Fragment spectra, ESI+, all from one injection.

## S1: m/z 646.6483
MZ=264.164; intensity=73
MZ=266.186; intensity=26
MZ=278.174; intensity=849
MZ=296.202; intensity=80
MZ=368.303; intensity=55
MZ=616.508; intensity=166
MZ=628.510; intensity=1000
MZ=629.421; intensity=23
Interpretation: Ion formula C43H84NO2+; adduct and structure open. A better scan would help confirm this. Much of the strong signal is not assigned to this ion. Retention time: 25.5 min.

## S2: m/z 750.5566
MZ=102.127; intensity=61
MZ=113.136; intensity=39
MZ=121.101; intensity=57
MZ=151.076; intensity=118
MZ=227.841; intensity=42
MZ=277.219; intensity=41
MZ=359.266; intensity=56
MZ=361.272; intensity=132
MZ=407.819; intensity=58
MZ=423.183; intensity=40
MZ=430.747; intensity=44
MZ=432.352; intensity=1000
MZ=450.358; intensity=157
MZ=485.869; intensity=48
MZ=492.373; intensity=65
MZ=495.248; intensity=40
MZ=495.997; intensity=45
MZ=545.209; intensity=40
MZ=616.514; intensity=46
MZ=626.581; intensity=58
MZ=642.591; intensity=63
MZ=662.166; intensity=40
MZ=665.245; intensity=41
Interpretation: By mass alone: 151.076 C9H11O2+, 121.101 C9H13+. No formula scored well. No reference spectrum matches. Retention time: 25.5 min.

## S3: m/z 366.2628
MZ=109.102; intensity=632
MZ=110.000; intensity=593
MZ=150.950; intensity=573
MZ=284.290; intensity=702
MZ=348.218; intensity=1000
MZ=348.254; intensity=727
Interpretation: Tentative composition C21H36NO4+. Retention time: 25.6 min.

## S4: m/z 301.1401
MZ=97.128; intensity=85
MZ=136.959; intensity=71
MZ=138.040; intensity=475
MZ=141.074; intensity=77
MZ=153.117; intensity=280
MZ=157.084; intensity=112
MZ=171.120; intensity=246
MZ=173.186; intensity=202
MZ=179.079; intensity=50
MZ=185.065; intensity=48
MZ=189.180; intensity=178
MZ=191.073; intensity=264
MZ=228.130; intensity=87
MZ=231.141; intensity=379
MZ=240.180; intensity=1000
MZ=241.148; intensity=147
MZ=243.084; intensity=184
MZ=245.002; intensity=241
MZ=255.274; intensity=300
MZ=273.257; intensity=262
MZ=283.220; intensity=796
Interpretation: Tentative composition C16H22NaO4+. A better scan would help confirm this. Retention time: 25.7 min.

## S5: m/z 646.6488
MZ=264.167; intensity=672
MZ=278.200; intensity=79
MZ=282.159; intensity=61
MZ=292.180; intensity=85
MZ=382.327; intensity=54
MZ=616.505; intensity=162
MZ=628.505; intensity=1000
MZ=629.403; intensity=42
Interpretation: Tentative composition C43H84NO2+. A better scan would help confirm this. Much of the strong signal is not assigned to this ion. Retention time: 25.7 min.

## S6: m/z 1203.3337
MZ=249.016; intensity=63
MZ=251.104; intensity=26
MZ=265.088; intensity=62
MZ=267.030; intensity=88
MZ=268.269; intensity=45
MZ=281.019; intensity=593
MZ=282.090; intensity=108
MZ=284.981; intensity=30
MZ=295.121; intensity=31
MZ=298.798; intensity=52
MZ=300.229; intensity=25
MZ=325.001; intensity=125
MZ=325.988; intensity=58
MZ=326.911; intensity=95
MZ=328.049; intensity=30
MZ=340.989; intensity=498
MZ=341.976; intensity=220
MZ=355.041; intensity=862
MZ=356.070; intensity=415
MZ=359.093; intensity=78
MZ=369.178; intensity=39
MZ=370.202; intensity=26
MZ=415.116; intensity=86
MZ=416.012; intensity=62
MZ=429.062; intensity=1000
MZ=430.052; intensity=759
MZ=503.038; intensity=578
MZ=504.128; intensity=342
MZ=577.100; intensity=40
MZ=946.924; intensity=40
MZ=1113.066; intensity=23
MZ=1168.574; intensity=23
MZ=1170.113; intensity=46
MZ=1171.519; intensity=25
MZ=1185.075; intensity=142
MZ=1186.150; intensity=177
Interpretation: Likely siloxane background ion. A better scan would help confirm this. Retention time: 25.7 min.

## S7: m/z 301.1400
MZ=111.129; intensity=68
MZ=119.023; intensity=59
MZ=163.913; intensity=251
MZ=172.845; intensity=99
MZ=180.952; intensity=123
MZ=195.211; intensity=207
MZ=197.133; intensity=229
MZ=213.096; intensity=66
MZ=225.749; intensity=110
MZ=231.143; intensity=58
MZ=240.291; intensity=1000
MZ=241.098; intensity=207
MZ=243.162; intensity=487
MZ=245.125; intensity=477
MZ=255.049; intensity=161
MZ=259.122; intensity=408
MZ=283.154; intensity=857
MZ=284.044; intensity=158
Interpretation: Tentative composition C16H22NaO4+. A better scan would help confirm this. Retention time: 25.8 min.

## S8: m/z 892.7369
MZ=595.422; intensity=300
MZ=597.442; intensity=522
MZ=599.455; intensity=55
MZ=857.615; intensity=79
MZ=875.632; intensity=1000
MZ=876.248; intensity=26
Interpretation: Tentative composition C57H98NO6+. A better scan would help confirm this. Much of the strong signal is not assigned to this ion. Retention time: 25.9 min.

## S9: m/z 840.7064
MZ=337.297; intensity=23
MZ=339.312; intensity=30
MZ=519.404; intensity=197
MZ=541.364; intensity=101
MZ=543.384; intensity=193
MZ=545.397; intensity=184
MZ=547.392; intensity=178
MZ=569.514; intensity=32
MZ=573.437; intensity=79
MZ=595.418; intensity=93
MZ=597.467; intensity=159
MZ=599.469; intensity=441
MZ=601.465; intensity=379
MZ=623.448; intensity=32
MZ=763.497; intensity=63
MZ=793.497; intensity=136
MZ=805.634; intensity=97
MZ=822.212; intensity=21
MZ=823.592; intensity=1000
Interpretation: Tentative composition C53H94NO6+. A better scan would help confirm this. Much of the strong signal is not assigned to this ion. Retention time: 25.9 min.

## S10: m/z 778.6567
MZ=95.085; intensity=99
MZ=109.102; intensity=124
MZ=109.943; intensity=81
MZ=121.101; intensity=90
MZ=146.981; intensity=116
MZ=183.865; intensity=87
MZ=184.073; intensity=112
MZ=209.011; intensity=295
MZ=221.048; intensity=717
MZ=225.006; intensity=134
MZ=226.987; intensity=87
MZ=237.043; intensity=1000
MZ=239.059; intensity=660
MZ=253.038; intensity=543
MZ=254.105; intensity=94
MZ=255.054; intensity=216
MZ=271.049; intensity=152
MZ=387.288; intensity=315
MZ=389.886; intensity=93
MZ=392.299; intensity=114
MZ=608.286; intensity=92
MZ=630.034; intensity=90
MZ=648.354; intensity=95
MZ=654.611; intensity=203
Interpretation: By mass alone: 121.101 C9H13+, 109.102 C8H13+, 95.085 C7H11+. No formula scored well. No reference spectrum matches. Retention time: 26.0 min.

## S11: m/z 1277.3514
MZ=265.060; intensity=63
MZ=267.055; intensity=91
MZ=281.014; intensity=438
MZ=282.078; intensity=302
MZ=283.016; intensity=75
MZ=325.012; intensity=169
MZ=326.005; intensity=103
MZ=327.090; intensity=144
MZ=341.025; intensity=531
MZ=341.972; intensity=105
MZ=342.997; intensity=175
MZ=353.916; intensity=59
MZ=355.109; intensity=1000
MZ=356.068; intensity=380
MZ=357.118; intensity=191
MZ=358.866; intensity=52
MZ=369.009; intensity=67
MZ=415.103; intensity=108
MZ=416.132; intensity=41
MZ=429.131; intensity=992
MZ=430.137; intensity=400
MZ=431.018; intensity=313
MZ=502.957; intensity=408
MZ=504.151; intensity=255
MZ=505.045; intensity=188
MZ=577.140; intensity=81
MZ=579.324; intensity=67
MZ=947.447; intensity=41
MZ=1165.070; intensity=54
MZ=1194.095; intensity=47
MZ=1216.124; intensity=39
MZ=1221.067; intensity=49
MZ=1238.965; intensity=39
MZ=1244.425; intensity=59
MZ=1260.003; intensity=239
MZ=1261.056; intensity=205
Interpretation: Likely siloxane background ion. A better scan would help confirm this. Retention time: 26.1 min.

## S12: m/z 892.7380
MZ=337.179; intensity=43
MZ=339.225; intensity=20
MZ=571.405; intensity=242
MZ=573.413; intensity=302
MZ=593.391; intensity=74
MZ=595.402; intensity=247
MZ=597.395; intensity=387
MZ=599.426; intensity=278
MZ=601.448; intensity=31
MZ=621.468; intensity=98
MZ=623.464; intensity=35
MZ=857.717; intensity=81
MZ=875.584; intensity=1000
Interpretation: Ion formula C57H98NO6+; adduct and structure open. A better scan would help confirm this. Much of the strong signal is not assigned to this ion. Retention time: 26.1 min.

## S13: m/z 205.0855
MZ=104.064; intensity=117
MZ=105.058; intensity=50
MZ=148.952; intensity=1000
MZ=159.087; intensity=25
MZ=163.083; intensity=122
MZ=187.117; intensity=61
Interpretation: Tentative composition C12H13O3+. A better scan would help confirm this. Much of the strong signal is not assigned to this ion. Retention time: 26.1 min.

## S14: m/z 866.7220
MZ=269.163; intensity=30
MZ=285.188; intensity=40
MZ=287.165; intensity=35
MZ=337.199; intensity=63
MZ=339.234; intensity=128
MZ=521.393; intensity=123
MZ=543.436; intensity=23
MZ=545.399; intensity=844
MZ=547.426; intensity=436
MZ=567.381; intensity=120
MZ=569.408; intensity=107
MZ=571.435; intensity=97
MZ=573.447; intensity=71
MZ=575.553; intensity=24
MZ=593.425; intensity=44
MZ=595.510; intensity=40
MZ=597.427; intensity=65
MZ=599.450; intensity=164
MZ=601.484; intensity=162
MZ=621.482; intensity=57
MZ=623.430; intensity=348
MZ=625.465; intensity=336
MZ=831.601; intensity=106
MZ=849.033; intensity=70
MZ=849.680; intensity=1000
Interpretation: Tentative composition C55H96NO6+. Retention time: 26.1 min.

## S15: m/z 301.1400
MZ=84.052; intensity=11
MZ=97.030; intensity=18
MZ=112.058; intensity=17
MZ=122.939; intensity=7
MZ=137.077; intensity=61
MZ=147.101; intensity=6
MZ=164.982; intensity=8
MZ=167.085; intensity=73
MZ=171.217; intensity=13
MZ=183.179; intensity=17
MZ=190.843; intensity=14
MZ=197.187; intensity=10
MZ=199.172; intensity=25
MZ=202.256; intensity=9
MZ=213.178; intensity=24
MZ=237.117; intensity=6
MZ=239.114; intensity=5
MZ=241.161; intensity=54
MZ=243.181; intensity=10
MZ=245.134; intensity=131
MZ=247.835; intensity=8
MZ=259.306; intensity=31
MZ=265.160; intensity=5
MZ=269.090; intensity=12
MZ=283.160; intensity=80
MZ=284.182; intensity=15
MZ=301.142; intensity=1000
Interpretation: Tentative composition C16H22NaO4+. A better scan would help confirm this. Retention time: 26.2 min.

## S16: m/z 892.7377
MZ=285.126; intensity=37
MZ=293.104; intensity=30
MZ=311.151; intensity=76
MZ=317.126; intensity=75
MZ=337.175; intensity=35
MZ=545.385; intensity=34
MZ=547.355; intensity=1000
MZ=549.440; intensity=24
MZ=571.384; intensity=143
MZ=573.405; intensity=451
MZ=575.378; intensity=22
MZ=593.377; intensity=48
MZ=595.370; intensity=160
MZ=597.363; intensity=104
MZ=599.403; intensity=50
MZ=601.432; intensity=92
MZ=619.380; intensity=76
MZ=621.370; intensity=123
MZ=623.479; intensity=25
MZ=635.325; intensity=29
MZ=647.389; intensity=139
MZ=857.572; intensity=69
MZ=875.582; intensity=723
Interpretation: Tentative composition C57H98NO6+. Much of the strong signal is not assigned to this ion. Retention time: 26.2 min.

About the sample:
Sample origin: Homo sapiens
MS platform: LTQ Velos ETD
Study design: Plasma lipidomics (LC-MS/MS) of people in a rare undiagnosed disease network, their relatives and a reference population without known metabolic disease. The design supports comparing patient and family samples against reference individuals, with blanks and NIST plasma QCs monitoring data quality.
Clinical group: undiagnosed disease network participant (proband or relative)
Method: LC-MS/MS lipidomics positive mode
Material: blood plasma
Data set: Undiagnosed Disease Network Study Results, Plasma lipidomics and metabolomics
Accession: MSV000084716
